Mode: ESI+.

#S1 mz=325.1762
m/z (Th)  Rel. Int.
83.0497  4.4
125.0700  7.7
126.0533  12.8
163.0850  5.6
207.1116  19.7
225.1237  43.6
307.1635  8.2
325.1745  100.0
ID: C16H25N2O5+; most likely C16H24N2O5 as [M+H]+. No structure assigned. A better scan would help confirm this. Retention time: 2.8 min.
Candidates for C16H24N2O5 [M+H]+, with the chance of each: Z-DAP(BOC)-OL, CC(C)(C)OC(=O)NCC(CO)NC(=O)OCc1ccccc1 0.09; CC(C)(C)OC(=O)NC(CO)CNC(=O)OCc1ccccc1 0.06; not listed 0.85
Peaks: 83.0497 C5H7O+; 125.0700 C6H9N2O+; 126.0533 C6H8NO2+; 163.0850 C9H11N2O+; 207.1116 C11H15N2O2+; 225.1237 C11H17N2O3+; 307.1635 C16H23N2O4+ (loss of H2O); 325.1745 C16H25N2O5+ precursor

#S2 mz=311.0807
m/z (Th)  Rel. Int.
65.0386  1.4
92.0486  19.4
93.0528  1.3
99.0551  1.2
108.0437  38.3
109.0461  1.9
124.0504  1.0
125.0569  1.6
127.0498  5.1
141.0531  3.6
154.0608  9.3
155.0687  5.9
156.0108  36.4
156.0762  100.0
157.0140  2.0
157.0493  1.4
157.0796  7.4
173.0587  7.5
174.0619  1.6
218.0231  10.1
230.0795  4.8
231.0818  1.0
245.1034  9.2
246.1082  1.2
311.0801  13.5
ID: [M+H]+ of C12H14N4O4S, probably Sulfadimethoxine, COc1cc(NS(=O)(=O)c2ccc(N)cc2)nc(OC)n1. Likely class: Benzene and substituted derivatives. Retention time: 3.9 min.
Candidates for C12H14N4O4S [M+H]+, with the chance of each: Sulfadimethoxine, COc1cc(NS(=O)(=O)c2ccc(N)cc2)nc(OC)n1 0.79; sulphamoprine, COc1cc(OC)nc(NS(=O)(=O)c2ccc(N)cc2)n1 0.09; Sulfadoxine, COc1ncnc(NS(=O)(=O)c2ccc(N)cc2)c1OC 0.05; not listed 0.07
Peaks: 92.0486 C6H6N+; 108.0437 C6H6NO+; 127.0498 C5H7N2O2+; 154.0608 C6H8N3O2+; 155.0687 C8H11O3+; 156.0108 C6H6NO2S+; 156.0762 C6H10N3O2+; 218.0231 C6H8N3O4S+ (loss of C6H7N); 245.1034 C12H13N4O2+ (loss of H2O2S); 311.0801 C12H15N4O4S+ precursor

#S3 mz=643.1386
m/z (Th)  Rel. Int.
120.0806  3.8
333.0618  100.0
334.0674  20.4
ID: Tentative composition C24H28N8NaO8S2+. A better scan would help confirm this. Retention time: 3.9 min.

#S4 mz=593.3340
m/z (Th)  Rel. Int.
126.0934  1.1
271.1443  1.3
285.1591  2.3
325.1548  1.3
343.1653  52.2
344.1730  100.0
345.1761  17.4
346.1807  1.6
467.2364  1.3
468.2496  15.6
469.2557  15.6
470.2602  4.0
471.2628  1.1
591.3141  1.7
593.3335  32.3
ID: C33H45N4O6+; most likely C33H44N4O6 as [M+H]+. No structure assigned. Retention time: 4.1 min.
Candidates for C33H44N4O6 [M+H]+, with the chance of each: CCC1=C(C)C(Cc2[nH]c(C=C3N=C(CC4NC(=O)C(C)C4CC)C(C)=C3CCC(=O)O)c(CCC(=O)O)c2C)NC1=O (in silico) 0.16; not listed 0.84
Peaks: 344.1730 C22H22N3O+; 469.2557 C28H37O6+; 593.3335 C33H45N4O6+ precursor

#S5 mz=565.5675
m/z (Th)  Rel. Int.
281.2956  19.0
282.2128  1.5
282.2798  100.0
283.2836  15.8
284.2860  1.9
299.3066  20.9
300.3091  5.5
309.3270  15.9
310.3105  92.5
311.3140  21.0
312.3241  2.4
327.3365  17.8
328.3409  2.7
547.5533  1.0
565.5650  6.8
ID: Likely N-[2-(hexadecanoylamino)ethyl]octadecanamide, CCCCCCCCCCCCCCCCCC(=O)NCCNC(=O)CCCCCCCCCCCCCCC or a close isomer (C36H72N2O2, [M+H]+). Likely class: Fatty Acyls. Retention time: 9.6 min.
Candidates for C36H72N2O2 [M+H]+, with the chance of each: N-[2-(hexadecanoylamino)ethyl]octadecanamide, CCCCCCCCCCCCCCCCCC(=O)NCCNC(=O)CCCCCCCCCCCCCCC 0.73; not listed 0.27
Peaks: 281.2956 C18H37N2+; 282.2798 C18H36NO+; 309.3270 C20H41N2+; 310.3105 C20H40NO+; 327.3365 C20H43N2O+; 565.5650 C36H73N2O2+ precursor

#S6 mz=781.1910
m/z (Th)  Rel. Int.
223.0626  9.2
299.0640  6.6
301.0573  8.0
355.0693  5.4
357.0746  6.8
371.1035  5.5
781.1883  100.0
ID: Likely siloxane background ion. Retention time: 10.0 min.

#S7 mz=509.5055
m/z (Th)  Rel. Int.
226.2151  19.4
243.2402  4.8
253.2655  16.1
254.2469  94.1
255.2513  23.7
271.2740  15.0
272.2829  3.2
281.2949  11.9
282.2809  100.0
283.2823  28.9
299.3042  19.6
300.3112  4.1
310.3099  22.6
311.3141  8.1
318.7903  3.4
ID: The ion is C32H65N2O2+. Retention time: 10.6 min.
Peaks: 226.2151 C14H28NO+; 243.2402 C14H31N2O+; 254.2469 C16H32NO+; 271.2740 C16H35N2O+; 281.2949 C18H37N2+; 299.3042 C18H39N2O+; 310.3099 C20H40NO+

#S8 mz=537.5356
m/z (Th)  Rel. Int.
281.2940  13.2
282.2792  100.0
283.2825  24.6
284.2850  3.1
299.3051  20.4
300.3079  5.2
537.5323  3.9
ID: [M+H]+ of C34H68N2O2; a weak lead is N-[2-(hexadecanoylamino)ethyl]hexadecanamide, CCCCCCCCCCCCCCCC(=O)NCCNC(=O)CCCCCCCCCCCCCCC or something close to it. Retention time: 11.4 min.
Candidates for C34H68N2O2 [M+H]+, with the chance of each: N-[2-(hexadecanoylamino)ethyl]hexadecanamide, CCCCCCCCCCCCCCCC(=O)NCCNC(=O)CCCCCCCCCCCCCCC 0.68; not listed 0.32
Peaks: 281.2940 C18H37N2+; 282.2792 C18H36NO+; 299.3051 C18H39N2O+; 537.5323 C34H69N2O2+ precursor

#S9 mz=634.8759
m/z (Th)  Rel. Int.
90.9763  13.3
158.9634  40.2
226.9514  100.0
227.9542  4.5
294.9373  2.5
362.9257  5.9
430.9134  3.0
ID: Likely inorganic or metal-containing ion. Retention time: 12.2 min.

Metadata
Organism or sample type: Mus musculus
Mass spectrometer: maXis
Extract: 50% methanol
Treatment: DREADD stimulation
Time: post-injection day 10
Material: cecal content
Method: C18 UHPLC maXis positive
Genotype: TH-Cre
Latitude and longitude as deposited: 34.15 N, 118.14 W
Title: Caltech - Metabolomics Mouse Gut Samples
Keywords: mouse, fecal, cecum
